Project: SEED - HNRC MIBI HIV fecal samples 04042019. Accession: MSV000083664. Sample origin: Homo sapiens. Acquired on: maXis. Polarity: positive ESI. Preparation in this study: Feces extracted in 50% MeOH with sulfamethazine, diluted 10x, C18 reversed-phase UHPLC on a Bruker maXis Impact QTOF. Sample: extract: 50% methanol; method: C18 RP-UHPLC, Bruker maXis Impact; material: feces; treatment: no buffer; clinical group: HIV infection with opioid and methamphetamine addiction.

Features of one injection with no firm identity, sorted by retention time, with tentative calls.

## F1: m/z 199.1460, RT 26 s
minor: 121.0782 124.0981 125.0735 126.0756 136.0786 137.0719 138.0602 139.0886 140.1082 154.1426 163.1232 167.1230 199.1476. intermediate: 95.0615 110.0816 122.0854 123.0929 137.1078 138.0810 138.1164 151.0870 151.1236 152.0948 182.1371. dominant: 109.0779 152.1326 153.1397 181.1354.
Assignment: C10H19N2O2+; most likely C10H18N2O2 as [M+H]+. No structure assigned. (p = 0.82).
Assigned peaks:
  95.0615 C5H7N2+
  109.0779 C6H9N2+ loss of C4H10O2
  121.0782 C7H9N2+ loss of C3H10O2
  123.0929 C7H11N2+ loss of C3H8O2
  137.1078 C8H13N2+ loss of C2H6O2
  151.0870 C8H11N2O+ loss of C2H8O
  151.1236 C9H15N2+ loss of CH4O2
  153.1397 C9H17N2+ loss of CH2O2
  181.1354 C10H17N2O+ loss of H2O
  199.1476 C10H19N2O2+ (precursor)

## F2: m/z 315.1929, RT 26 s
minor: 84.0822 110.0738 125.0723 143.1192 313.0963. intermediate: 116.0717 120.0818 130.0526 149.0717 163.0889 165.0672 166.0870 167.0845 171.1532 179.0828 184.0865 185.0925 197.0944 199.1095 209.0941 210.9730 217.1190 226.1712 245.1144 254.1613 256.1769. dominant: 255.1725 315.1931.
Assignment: Precursor loses C2H4O2 to 255.1725. By mass alone: 116.0717 C5H10NO2+, 84.0822 C5H10N+. Formula candidates: C15H27N2O5+ (score 0.35, explains 83%). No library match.

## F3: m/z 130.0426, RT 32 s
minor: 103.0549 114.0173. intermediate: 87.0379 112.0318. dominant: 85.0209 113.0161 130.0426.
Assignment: Likely 5-Fluorocytosine, Nc1[nH]c(=O)ncc1F (C4H4FN3O, [M+H]+). (p = 0.74).
Assigned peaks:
  85.0209 C3H2FN2+ loss of CH3NO
  87.0379 C3H4FN2+ loss of HNCO
  112.0318 C4H3FN3+ loss of H2O
  113.0161 C4H2FN2O+ loss of NH3
  130.0426 C4H5FN3O+ (precursor)
Possible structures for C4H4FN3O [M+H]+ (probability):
  74% 5-Fluorocytosine, Nc1[nH]c(=O)ncc1F
  26% none of these

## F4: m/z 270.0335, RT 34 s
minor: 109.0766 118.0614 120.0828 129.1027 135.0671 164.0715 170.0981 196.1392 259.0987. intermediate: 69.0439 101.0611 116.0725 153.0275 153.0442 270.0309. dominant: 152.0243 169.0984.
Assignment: Likely Emtricitabine, Nc1nc(=O)n(C2CSC(CO)O2)cc1F (C8H10FN3O3S, [M+Na]+). (p = 0.83).
Assigned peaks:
  101.0611 C5H9O2+
  116.0725 C5H10NO2+
  153.0442 C5H7FN2NaO+
Possible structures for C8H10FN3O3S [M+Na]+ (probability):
  83% Emtricitabine, Nc1nc(=O)n(C2CSC(CO)O2)cc1F
  17% none of these

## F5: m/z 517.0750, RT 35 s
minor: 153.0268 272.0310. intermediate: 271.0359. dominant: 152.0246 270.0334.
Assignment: Tentative composition C16H20F2N6NaO6S2+. (p = 0.90)

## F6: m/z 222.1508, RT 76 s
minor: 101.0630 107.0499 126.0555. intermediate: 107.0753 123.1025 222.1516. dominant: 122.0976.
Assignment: Formula candidates: C13H20NO2+ (score 0.69, explains 79%). The first would be C13H19NO2 as [M+H]+. Assuming C13H20NO2+: peaks explained: 126.0555 C6H8NO2+, 122.0976 C8H12N+. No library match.

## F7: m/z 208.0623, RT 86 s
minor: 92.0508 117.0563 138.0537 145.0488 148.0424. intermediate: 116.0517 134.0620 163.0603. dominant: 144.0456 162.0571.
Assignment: C10H10NO4+; most likely C10H9NO4 as [M+H]+. No structure assigned. Likely class: Indoles and derivatives. A better scan would help confirm this. (p = 0.93).
Assigned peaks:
  116.0517 C8H6N+ loss of C2H4O4
  134.0620 C8H8NO+ loss of C2H2O3
  144.0456 C9H6NO+ loss of CH2O2 + H2O
  162.0571 C9H8NO2+ loss of CH2O2
Possible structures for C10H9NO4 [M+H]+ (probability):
  12% 2-(7-hydroxy-2-oxo-1,3-dihydroindol-3-yl)acetic acid, O=C(O)CC1C(=O)Nc2c(O)cccc21
  4% 2-(6-hydroxy-2-oxo-1,3-dihydroindol-3-yl)acetic acid, O=C(O)CC1C(=O)Nc2cc(O)ccc21
  3% 2-(5-hydroxy-2-oxo-1,3-dihydroindol-3-yl)acetic acid, O=C(O)CC1C(=O)Nc2ccc(O)cc21 (in silico)
  81% none of these

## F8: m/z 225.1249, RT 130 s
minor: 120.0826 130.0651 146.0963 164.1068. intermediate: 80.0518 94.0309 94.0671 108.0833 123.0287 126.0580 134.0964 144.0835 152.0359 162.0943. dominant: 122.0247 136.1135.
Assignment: C11H17N2O3+; most likely C11H16N2O3 as [M+H]+. No structure assigned. (p = 0.81).
Assigned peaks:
  80.0518 C5H6N+
  94.0309 C5H4NO+
  94.0671 C6H8N+
  108.0833 C7H10N+
  122.0247 C6H4NO2+
  126.0580 C6H8NO2+ loss of C5H9NO
  134.0964 C9H12N+ loss of C2H5NO3
  136.1135 C9H14N+ loss of C2H3NO3
  144.0835 C10H10N+ loss of CH7NO3
  146.0963 C10H12N+ loss of CH5NO3
  152.0359 C7H6NO3+ loss of C4H11N
  162.0943 C10H12NO+ loss of CH5NO2
Possible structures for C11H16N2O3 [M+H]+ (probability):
  17% NCCCCCn1c(C=O)ccc1C(=O)O (in silico)
  83% none of these

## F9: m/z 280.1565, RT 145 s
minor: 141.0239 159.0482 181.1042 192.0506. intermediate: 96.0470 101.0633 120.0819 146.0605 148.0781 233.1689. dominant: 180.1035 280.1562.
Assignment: Tentative composition C15H22NO4+. (p = 0.74).
Assigned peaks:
  96.0470 C5H6NO+
  120.0819 C8H10N+
  146.0605 C9H8NO+
  148.0781 C9H10NO+
  180.1035 C10H14NO2+
  280.1562 C15H22NO4+ (precursor)

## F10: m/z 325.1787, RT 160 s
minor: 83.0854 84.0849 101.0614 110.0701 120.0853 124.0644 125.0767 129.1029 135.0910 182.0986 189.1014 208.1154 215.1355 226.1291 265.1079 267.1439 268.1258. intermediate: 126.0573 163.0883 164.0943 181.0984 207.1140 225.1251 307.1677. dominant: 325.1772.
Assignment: C16H25N2O5+; most likely C16H24N2O5 as [M+H]+. No structure assigned. A better scan would help confirm this. (p = 0.73).
Assigned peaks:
  83.0854 C6H11+
  101.0614 C5H9O2+
  126.0573 C6H8NO2+
  129.1029 C6H13N2O+
  163.0883 C9H11N2O+
  164.0943 C6H14NO4+
  181.0984 C9H13N2O2+
  182.0986 C13H12N+
  207.1140 C11H15N2O2+
  225.1251 C11H17N2O3+
  265.1079 C14H17O5+ loss of C2H8N2
  307.1677 C16H23N2O4+ loss of H2O
  325.1772 C16H25N2O5+ (precursor)

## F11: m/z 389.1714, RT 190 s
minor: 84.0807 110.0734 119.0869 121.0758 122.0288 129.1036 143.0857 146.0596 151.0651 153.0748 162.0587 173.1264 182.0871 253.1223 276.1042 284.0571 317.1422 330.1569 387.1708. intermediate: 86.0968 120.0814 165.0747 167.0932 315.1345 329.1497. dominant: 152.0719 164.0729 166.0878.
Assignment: Tentative composition C20H25N2O6+. (p = 0.63).
Assigned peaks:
  86.0968 C5H12N+
  120.0814 C8H10N+
  152.0719 C8H10NO2+
  164.0729 C9H10NO2+
  166.0878 C9H12NO2+
  315.1345 C17H19N2O4+ loss of C3H6O2
  329.1497 C18H21N2O4+ loss of C2H4O2

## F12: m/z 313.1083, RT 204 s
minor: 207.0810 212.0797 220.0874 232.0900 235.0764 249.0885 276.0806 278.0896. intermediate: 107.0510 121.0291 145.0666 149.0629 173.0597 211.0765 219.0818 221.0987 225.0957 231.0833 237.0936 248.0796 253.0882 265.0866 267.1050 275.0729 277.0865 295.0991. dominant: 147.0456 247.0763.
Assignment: C18H17O5+; most likely C18H16O5 as [M+H]+. No structure assigned. (p = 0.75).
Assigned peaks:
  107.0510 C7H7O+
  121.0291 C7H5O2+
  145.0666 C10H9O+
  147.0456 C9H7O2+
  149.0629 C9H9O2+
  173.0597 C11H9O2+
  211.0765 C14H11O2+
  219.0818 C16H11O+ loss of C2H6O4
  221.0987 C16H13O+ loss of C2H4O4
  225.0957 C15H13O2+ loss of C3H4O3
  231.0833 C17H11O+ loss of CH6O4
  235.0764 C16H11O2+ loss of C2H6O3
  237.0936 C16H13O2+ loss of C2H4O3
  247.0763 C17H11O2+ loss of CH6O3
  253.0882 C16H13O3+ loss of C2H4O2
  265.0866 C17H13O3+ loss of CH4O2
  267.1050 C17H15O3+ loss of CH2O2
  277.0865 C18H13O3+ loss of 2 H2O
  295.0991 C18H15O4+ loss of H2O

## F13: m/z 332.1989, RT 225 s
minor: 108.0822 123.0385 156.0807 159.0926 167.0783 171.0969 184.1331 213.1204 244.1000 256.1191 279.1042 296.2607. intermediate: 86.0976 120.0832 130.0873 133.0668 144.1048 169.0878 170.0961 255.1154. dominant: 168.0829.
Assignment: By mass alone: 86.0976 C5H12N+. Formula candidates: C18H26N3O3+ (score 0.45, explains 77%). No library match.

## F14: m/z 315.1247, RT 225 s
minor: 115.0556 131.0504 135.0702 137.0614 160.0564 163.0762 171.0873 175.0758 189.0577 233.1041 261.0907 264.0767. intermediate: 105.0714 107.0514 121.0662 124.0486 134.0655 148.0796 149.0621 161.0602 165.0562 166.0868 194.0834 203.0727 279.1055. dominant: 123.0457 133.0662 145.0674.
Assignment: [M+H]+ of C18H18O5; a weak lead is 6-Hydroxyenterolactone, O=C1OCC(Cc2cccc(O)c2)C1Cc1cc(O)ccc1O or something close to it. (p = 0.52).
Assigned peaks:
  105.0714 C8H9+
  107.0514 C7H7O+
  121.0662 C8H9O+
  123.0457 C7H7O2+
  133.0662 C9H9O+
  145.0674 C10H9O+
  149.0621 C9H9O2+
  161.0602 C10H9O2+
  165.0562 C9H9O3+
  189.0577 C11H9O3+
  203.0727 C12H11O3+
  261.0907 C18H13O2+ loss of 3 H2O
  279.1055 C18H15O3+ loss of 2 H2O
Possible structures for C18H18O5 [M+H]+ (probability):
  26% 5-Hydroxyenterolactone, O=C1OCC(Cc2cccc(O)c2)C1Cc1cc(O)cc(O)c1
  10% 4'-Hydroxyenterolactone, O=C1OCC(Cc2ccc(O)c(O)c2)C1Cc1cccc(O)c1
  8% 4-Hydroxyenterolactone, O=C1OCC(Cc2cccc(O)c2)C1Cc1ccc(O)c(O)c1
  4% 6'-Hydroxyenterolactone, O=C1OCC(Cc2cc(O)ccc2O)C1Cc1cccc(O)c1
  4% 6-Hydroxyenterolactone, O=C1OCC(Cc2cccc(O)c2)C1Cc1cc(O)ccc1O
  48% none of these

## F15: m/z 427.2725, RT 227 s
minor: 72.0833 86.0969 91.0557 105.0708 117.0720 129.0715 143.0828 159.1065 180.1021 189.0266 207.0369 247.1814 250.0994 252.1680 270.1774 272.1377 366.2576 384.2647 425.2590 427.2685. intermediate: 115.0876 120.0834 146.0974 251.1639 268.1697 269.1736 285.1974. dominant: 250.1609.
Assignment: [M+H]+ of C24H34N4O3; best candidate, uncertain: CC(C)C(NC(N)=O)C(=O)NC(Cc1ccccc1)CC(O)C(N)Cc1ccccc1. Likely class: Carboxylic acids and derivatives. A better scan would help confirm this. (p = 0.68).
Assigned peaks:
  115.0876 C5H11N2O+
  120.0834 C8H10N+
  146.0974 C10H12N+
  250.1609 C18H20N+
  384.2647 C23H34N3O2+ loss of HNCO
Possible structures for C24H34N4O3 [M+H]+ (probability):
  68% CC(C)C(NC(N)=O)C(=O)NC(Cc1ccccc1)CC(O)C(N)Cc1ccccc1
  32% none of these

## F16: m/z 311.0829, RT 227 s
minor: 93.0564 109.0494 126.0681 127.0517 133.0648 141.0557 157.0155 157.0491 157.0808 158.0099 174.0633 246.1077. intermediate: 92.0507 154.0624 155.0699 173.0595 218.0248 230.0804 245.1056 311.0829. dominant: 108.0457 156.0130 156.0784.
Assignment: Likely Sulfadimethoxine, COc1cc(NS(=O)(=O)c2ccc(N)cc2)nc(OC)n1 (C12H14N4O4S, [M+H]+). (p = 0.79).
Assigned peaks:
  92.0507 C6H6N+
  108.0457 C6H6NO+
  154.0624 C6H8N3O2+
  156.0130 C6H6NO2S+
  156.0784 C6H10N3O2+
  218.0248 C6H8N3O4S+ loss of C6H7N
  245.1056 C12H13N4O2+ loss of H2O2S
  311.0829 C12H15N4O4S+ (precursor)
Possible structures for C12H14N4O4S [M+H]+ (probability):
  79% Sulfadimethoxine, COc1cc(NS(=O)(=O)c2ccc(N)cc2)nc(OC)n1
  9% sulphamoprine, COc1cc(OC)nc(NS(=O)(=O)c2ccc(N)cc2)n1
  5% Sulfadoxine, COc1ncnc(NS(=O)(=O)c2ccc(N)cc2)c1OC
  7% none of these

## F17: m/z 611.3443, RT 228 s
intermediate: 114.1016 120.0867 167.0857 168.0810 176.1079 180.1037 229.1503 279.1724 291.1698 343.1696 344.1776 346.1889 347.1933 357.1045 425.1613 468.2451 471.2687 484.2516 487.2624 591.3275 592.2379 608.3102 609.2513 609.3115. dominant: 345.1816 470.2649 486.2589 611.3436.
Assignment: C33H47N4O7+; most likely C33H46N4O7 as [M+H]+. No structure assigned. A better scan would help confirm this. (p = 0.86).
Assigned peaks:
  167.0857 C13H11+
  168.0810 C12H10N+
  176.1079 C11H14NO+
  180.1037 C10H14NO2+
  346.1889 C16H28NO7+
  357.1045 C19H17O7+
  425.1613 C24H25O7+
  468.2451 C27H34NO6+
  470.2649 C26H36N3O5+
  486.2589 C27H36NO7+
  611.3436 C33H47N4O7+ (precursor)

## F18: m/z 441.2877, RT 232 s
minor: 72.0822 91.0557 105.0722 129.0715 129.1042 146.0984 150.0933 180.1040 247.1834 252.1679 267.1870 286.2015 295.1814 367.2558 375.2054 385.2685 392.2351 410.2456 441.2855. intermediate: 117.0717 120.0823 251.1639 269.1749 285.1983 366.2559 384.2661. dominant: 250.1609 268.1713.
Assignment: C25H37N4O3+; most likely C25H36N4O3 as [M+H]+. No structure assigned. (p = 0.89).
Assigned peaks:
  117.0717 C9H9+
  120.0823 C8H10N+
  129.1042 C6H13N2O+
  250.1609 C18H20N+
  366.2559 C23H32N3O+ loss of C2H5NO2
  384.2661 C23H34N3O2+ loss of C2H3NO
  441.2855 C25H37N4O3+ (precursor)
Possible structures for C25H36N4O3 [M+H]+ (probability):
  17% CNC(=O)NC(C(=O)NC(Cc1ccccc1)CC(O)C(N)Cc1ccccc1)C(C)C (in silico)
  83% none of these

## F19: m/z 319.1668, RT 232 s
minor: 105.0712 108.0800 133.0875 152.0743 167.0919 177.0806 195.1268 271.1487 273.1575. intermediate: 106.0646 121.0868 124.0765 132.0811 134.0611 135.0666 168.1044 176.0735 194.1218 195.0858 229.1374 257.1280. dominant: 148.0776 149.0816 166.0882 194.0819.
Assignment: C17H23N2O4+; most likely C17H22N2O4 as [M+H]+. No structure assigned. (p = 0.86).
Assigned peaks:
  105.0712 C8H9+
  106.0646 C7H8N+
  108.0800 C7H10N+
  121.0868 C5H13O3+
  124.0765 C7H10NO+
  132.0811 C9H10N+
  134.0611 C8H8NO+
  148.0776 C9H10NO+
  166.0882 C9H12NO2+
  168.1044 C9H14NO2+
  176.0735 C10H10NO2+
  194.0819 C10H12NO3+
  229.1374 C14H17N2O+ loss of C3H6O3
  257.1280 C15H17N2O2+ loss of C2H6O2
  271.1487 C16H19N2O2+ loss of CH4O2
